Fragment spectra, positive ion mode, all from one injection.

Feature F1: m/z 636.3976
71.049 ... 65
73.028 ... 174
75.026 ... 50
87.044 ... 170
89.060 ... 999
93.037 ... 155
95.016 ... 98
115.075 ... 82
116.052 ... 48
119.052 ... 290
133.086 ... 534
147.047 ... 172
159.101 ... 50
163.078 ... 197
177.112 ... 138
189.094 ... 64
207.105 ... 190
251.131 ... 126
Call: Fragments with one fitting formula: 133.086 C6H13O3+, 89.060 C4H9O2+, 73.028 C3H5O2+. Commonly read as 133.086 (polyethylene glycol unit), 89.060 (polyethylene glycol unit), though other structures fit. Retention 249 s.

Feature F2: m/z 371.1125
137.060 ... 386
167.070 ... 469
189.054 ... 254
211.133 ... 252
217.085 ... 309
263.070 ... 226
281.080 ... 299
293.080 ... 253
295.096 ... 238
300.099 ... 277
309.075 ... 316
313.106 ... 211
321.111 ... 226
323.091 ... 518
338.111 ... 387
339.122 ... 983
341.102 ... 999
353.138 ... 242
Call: Precursor loses CH2O to 341.102. Ion formula probably C20H19O7+. Retention 259 s.

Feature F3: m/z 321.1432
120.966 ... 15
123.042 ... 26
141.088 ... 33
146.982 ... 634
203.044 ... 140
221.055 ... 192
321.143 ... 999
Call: Assigned ions: 221.055 C6H15NaO5P+, 203.044 C6H13NaO4P+, 146.982 C2H5NaO4P+, 141.088 C6H14NaO2+. Likely Bis(2-butoxyethyl) hydrogen phosphate, CCCCOCCOP(=O)(O)OCCOCCCC (C12H27O6P, [M+Na]+). Retention 243 s.
Ranked candidates for C12H27O6P [M+Na]+: 0.83 Bis(2-butoxyethyl) hydrogen phosphate, CCCCOCCOP(=O)(O)OCCOCCCC; 0.17 not listed

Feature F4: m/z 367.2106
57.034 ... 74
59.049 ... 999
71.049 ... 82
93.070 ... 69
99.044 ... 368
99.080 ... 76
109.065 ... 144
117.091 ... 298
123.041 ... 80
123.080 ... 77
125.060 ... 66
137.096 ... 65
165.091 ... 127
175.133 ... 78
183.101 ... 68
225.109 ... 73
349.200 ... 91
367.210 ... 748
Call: Ion C20H31O6+, likely [M+H]+ of C20H30O6; structure open. A better scan would help confirm this. Retention 248 s.

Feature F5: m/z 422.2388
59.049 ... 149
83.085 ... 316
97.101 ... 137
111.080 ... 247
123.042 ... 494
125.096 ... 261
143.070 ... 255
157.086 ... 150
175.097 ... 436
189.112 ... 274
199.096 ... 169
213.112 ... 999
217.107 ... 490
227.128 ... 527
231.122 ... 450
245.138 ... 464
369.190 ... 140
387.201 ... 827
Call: Precursor loses H2O + NH3 to 387.201. Assigned ions: 387.201 C19H31O8+, 227.128 C12H19O4+, 217.107 C10H17O5+, 213.112 C11H17O4+. Ion formula probably C19H36NO9+. Retention 259 s.

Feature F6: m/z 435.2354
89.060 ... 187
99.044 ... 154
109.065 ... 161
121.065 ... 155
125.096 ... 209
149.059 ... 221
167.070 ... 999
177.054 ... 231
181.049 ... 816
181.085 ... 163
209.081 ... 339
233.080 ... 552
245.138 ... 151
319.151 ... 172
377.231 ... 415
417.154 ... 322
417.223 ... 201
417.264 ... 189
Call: Fragments with one fitting formula: 125.096 C8H13O+, 109.065 C7H9O+, 89.060 C4H9O2+. Commonly read as 89.060 (polyethylene glycol unit), though other structures fit. Ranked ion formulas (unconfirmed): C22H36NaO7+ (90% of fragment height). Retention 252 s.

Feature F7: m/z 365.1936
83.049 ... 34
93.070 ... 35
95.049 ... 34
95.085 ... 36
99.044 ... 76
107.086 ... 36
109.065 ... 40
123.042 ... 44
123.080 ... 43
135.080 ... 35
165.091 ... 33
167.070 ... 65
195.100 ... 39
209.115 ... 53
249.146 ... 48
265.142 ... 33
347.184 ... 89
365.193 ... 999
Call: Precursor loses H2O to 347.184. Fragment formulas: 347.184 C18H28NaO5+, 249.146 C13H22NaO3+, 209.115 C10H18NaO3+, 167.070 C9H11O3+, 123.042 C5H8NaO2+, 99.044 C5H7O2+. Ion C18H30NaO6+, likely [M+Na]+ of C18H30O6; structure open. Retention 258 s.

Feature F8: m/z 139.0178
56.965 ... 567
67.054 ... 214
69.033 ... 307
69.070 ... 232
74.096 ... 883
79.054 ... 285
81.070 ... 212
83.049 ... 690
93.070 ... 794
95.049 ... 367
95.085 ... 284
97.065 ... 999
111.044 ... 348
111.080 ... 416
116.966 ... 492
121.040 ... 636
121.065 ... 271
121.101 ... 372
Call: Not annotated. Retention 249 s.

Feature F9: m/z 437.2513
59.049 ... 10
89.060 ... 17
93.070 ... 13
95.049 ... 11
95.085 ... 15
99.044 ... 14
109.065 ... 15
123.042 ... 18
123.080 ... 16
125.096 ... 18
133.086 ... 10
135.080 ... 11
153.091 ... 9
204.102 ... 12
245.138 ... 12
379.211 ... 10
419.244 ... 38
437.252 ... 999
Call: Ion formula probably C22H38NaO7+. Retention 249 s.

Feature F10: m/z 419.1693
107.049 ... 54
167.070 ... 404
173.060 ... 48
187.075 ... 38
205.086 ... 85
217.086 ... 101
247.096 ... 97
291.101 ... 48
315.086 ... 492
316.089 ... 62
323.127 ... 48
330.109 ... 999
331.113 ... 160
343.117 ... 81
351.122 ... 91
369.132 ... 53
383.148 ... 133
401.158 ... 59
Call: Precursor loses 2 H2O to 383.148. [M+H]+ of C22H26O8; probably syringaresinol, COc1cc(C2OCC3C(c4cc(OC)c(O)c(OC)c4)OCC23)cc(OC)c1O or a near isomer. Retention 243 s.
Ranked candidates for C22H26O8 [M+H]+: 0.34 syringaresinol, COc1cc(C2OCC3C(c4cc(OC)c(O)c(OC)c4)OCC23)cc(OC)c1O; 0.66 not listed

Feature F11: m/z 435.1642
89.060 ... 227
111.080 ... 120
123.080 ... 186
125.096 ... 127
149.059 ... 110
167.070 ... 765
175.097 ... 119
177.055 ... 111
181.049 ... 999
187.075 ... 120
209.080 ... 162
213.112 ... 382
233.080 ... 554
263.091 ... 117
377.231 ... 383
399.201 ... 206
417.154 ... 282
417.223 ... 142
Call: Precursor loses H2O to 417.154. [M+H]+ of C22H26O9; a weak lead is Ciwujiatone, COc1cc(C(=O)C2COC(c3cc(OC)c(O)c(OC)c3)C2CO)cc(OC)c1O or something close to it. Likely class: Furanoid lignans. Retention 257 s.
Ranked candidates for C22H26O9 [M+H]+: 0.32 Ciwujiatone, COc1cc(C(=O)C2COC(c3cc(OC)c(O)c(OC)c3)C2CO)cc(OC)c1O; 0.68 not listed

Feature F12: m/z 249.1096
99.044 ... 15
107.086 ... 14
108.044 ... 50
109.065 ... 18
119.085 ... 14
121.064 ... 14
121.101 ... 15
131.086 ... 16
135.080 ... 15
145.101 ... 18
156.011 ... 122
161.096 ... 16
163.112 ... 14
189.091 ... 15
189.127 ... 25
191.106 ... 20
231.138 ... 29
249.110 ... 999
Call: Ion C12H18NaO4+, likely [M+Na]+ of C12H18O4; structure open. A better scan would help confirm this. Retention 246 s.

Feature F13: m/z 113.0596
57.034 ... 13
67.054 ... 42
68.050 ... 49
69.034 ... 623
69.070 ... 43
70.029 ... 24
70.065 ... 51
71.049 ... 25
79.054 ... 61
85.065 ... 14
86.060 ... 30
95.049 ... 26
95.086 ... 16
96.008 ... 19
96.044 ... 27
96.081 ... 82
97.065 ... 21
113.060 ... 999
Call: Fragments: 95.049 C6H7O+, 71.049 C4H7O+, 69.070 C5H9+, 69.034 C4H5O+, 67.054 C5H7+. [M+H-H2O]+ of C6H10O3; best candidate, uncertain: (Hydroxyethyl)methacrylate, C=C(C)C(=O)OCCO. Retention 252 s.
Ranked candidates for C6H10O3 [M+H-H2O]+: 0.67 (Hydroxyethyl)methacrylate, C=C(C)C(=O)OCCO; 0.33 not listed

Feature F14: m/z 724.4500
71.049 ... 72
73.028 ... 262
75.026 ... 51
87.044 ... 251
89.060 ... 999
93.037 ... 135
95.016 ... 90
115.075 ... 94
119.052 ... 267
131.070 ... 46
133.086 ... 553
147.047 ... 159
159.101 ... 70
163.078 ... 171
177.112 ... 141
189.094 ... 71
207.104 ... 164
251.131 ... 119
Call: Fragments with one fitting formula: 133.086 C6H13O3+, 89.060 C4H9O2+, 73.028 C3H5O2+. Commonly read as 133.086 (polyethylene glycol unit), 89.060 (polyethylene glycol unit), though other structures fit. Retention 254 s.

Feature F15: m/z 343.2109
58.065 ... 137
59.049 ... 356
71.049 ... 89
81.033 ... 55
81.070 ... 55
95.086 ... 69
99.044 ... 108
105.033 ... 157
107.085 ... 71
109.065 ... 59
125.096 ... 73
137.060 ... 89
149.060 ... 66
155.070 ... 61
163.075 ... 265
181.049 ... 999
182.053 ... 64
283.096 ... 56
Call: Likely metal adduct ion. Retention 247 s.

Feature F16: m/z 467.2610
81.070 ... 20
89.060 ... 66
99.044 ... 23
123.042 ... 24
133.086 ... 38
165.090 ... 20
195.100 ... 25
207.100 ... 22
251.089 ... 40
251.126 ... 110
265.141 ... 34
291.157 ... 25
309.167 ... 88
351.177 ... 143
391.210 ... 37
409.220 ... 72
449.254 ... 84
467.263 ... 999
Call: Ion C23H40NaO8+, likely [M+Na]+ of C23H40O8; structure open. A better scan would help confirm this. Retention 245 s.

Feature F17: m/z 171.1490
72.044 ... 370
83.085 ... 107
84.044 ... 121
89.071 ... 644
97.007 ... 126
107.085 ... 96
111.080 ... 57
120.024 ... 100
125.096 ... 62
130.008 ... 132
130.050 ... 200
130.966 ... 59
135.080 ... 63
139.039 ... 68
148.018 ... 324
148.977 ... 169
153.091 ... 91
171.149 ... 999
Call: Ion C9H19N2O+, likely [M+H]+ of C9H18N2O; structure open. A better scan would help confirm this. Retention 253 s.
Ranked candidates for C9H18N2O [M+H]+: 0.40 3-Cyclohexyl-1,1-dimethylurea, CN(C)C(=O)NC1CCCCC1; 0.03 N,N,4,4,6-pentamethyl-5,6-dihydro-1,3-oxazin-2-amine, CC1CC(C)(C)N=C(N(C)C)O1; 0.57 not listed

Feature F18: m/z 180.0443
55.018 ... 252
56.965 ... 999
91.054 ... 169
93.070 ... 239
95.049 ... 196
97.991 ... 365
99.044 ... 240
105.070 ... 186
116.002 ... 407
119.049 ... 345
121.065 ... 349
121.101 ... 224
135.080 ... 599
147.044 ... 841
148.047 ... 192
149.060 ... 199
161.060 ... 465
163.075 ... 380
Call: Fragments with one fitting formula: 105.070 C8H9+, 55.018 C3H3O+. Retention 255 s.

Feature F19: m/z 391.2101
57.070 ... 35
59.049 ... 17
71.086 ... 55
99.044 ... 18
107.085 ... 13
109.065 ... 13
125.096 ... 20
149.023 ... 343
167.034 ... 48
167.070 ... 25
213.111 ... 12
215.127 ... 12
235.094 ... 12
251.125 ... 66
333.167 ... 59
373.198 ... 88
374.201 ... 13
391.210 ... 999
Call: Ion formula probably C20H32NaO6+. Retention 245 s.

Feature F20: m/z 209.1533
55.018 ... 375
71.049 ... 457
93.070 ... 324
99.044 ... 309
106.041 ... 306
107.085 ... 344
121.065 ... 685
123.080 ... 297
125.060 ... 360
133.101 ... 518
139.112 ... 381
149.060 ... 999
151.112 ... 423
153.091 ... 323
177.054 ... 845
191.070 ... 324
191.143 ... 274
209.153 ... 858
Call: Precursor loses H2O to 191.143, C4H8 to 153.091. Ion C13H21O2+, likely [M+H]+ of C13H20O2; structure open. Retention 244 s.

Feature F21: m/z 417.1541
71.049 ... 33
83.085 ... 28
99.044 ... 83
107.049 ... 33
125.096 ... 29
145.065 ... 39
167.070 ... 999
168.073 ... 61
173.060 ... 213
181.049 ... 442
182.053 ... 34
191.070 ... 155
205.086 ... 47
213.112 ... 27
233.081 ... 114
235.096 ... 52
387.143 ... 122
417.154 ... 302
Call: Precursor loses CH2O to 387.143. Fragment formulas: 387.143 C21H23O7+, 233.081 C13H13O4+, 191.070 C11H11O3+, 181.049 C9H9O4+, 173.060 C11H9O2+, 167.070 C9H11O3+. [M+H-H2O]+ of C22H26O9; best candidate, uncertain: Ciwujiatone, COc1cc(C(=O)C2COC(c3cc(OC)c(O)c(OC)c3)C2CO)cc(OC)c1O. Likely class: Furanoid lignans. Retention 254 s.
Ranked candidates for C22H26O9 [M+H-H2O]+: 0.57 Ciwujiatone, COc1cc(C(=O)C2COC(c3cc(OC)c(O)c(OC)c3)C2CO)cc(OC)c1O; 0.03 COc1cc(C2OCC3C2COC3(O)c2cc(OC)c(O)c(OC)c2)cc(OC)c1O (in silico); 0.40 not listed

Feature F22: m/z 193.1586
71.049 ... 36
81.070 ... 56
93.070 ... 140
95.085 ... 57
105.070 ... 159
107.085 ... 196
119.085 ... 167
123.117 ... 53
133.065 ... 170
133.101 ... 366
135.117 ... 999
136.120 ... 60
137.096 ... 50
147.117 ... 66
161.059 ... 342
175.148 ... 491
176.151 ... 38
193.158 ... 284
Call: Precursor loses H2O to 175.148. Ion C13H21O+, likely [M+H]+ of C13H20O; structure open. Retention 258 s.
Ranked candidates for C13H20O [M+H]+: 0.05 Ionone, CC(=O)C=CC1C(C)=CCCC1(C)C; 0.05 1-(3-methyl-6-prop-1-en-2-ylcyclohex-2-en-1-yl)propan-2-one, C=C(C)C1CCC(C)=CC1CC(C)=O; 0.04 pseudoionone, CC(=O)C=CC=C(C)CCC=C(C)C; 0.86 not listed

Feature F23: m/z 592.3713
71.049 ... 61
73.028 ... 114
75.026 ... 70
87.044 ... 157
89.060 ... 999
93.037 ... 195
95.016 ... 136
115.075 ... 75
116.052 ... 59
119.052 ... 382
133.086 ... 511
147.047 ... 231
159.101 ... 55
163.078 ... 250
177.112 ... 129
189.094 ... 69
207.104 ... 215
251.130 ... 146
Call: Fragments with one fitting formula: 133.086 C6H13O3+, 89.060 C4H9O2+, 87.044 C4H7O2+. Commonly read as 133.086 (polyethylene glycol unit), 89.060 (polyethylene glycol unit), though other structures fit. Retention 244 s.

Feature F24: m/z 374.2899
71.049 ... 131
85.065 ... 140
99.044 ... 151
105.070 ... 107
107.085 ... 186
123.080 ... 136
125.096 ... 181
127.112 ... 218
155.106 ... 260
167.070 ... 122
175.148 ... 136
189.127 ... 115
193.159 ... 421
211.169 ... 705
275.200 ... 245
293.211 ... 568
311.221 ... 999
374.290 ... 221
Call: Ion C20H40NO5+, likely [M+NH4]+ of C20H36O5; structure open. A better scan would help confirm this. Retention 254 s.

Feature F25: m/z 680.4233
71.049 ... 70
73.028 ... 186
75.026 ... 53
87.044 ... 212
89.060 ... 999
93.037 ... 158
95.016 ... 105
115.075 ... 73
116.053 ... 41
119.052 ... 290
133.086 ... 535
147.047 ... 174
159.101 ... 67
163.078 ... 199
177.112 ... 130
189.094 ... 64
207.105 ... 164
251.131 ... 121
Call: Fragments with one fitting formula: 133.086 C6H13O3+, 89.060 C4H9O2+, 87.044 C4H7O2+. Commonly read as 133.086 (polyethylene glycol unit), 89.060 (polyethylene glycol unit), though other structures fit. Retention 251 s.

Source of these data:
Source given for the study: built environment
Mass spectrometer: Q Exactive
Method: C18 positive ESI Q Exactive Plus
Extract: 50% ethanol
Material: metal surface swab
Setting: teaching building
Surface location: floor_addIfOfficeOrLab
Study: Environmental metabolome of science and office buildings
Keywords: built environment
Repository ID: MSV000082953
